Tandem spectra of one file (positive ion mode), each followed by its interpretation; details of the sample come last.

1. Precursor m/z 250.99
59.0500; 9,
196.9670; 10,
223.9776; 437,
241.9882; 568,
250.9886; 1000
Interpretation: Reads as inorganic or metal-containing ion. tR 4.1 min.

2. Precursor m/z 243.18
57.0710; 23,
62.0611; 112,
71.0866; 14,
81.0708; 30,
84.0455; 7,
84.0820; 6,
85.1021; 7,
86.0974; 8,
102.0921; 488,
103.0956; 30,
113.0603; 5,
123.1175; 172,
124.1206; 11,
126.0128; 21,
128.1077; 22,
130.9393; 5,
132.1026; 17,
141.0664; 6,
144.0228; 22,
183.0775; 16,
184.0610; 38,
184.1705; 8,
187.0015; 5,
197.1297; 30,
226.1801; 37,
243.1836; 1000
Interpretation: Small ions: 123.1175 C9H15+, 102.0921 C5H12NO+, 81.0708 C6H9+. tR 4.1 min.

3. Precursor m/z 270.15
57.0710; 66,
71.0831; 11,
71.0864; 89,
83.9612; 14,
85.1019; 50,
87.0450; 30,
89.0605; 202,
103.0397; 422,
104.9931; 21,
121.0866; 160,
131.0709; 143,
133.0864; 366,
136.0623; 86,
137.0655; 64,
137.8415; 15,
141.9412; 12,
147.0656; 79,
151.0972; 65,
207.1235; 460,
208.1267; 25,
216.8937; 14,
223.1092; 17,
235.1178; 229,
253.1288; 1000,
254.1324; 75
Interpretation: Small ions: 136.0623 C5H6N5+, 133.0864 C6H13O3+, 121.0866 C5H13O3+, 89.0605 C4H9O2+, 71.0864 C5H11+. tR 4.2 min.

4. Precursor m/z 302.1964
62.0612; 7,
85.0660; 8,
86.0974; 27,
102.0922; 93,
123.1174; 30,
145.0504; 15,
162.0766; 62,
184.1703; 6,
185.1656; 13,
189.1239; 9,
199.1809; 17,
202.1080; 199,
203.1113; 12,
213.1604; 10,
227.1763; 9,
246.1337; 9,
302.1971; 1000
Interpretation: Small ions: 123.1174 C9H15+, 102.0922 C5H12NO+, 86.0974 C5H12N+. tR 4.2 min.

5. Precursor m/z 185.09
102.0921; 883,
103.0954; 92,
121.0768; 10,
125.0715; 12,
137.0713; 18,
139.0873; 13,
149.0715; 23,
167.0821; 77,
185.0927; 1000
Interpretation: Small ions: 102.0921 C5H12NO+. tR 4.3 min.

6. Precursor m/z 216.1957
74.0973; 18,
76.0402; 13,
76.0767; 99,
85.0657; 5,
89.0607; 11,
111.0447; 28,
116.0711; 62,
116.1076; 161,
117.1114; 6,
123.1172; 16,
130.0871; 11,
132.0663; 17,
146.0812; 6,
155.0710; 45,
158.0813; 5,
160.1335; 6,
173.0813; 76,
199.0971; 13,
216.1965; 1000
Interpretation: Small ions: 130.0871 C6H12NO2+, 116.1076 C6H14NO+, 116.0711 C5H10NO2+, 89.0607 C4H9O2+, 76.0767 C3H10NO+, 76.0402 C2H6NO2+, 74.0973 C4H12N+. tR 4.3 min.

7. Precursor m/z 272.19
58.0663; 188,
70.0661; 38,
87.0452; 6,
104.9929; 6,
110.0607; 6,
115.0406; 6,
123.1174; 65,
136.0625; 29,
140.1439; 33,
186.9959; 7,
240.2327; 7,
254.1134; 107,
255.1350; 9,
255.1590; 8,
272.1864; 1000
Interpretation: Small ions: 140.1439 C9H18N+, 123.1174 C9H15+, 70.0661 C4H8N+. tR 4.3 min.

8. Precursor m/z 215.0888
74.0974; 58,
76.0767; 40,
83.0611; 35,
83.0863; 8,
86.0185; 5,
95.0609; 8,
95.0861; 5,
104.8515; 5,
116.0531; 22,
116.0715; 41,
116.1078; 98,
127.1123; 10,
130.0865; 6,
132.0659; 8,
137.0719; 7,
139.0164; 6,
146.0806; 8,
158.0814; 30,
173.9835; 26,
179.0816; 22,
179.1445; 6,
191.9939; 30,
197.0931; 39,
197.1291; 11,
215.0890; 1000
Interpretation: Small ions: 83.0863 C6H11+. tR 4.4 min.

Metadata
Source: Avena barbata
Mass spectrometer: Q Exactive
Preparation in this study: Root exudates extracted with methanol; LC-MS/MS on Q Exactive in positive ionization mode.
Time: 3 weeks
Material: root exudate
Extract: methanol
Method: positive mode, MS/MS, Q Exactive
Setting: hydroponic culture
Title: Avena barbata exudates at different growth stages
Keywords: Plant exudates, LCMS, Avena
MassIVE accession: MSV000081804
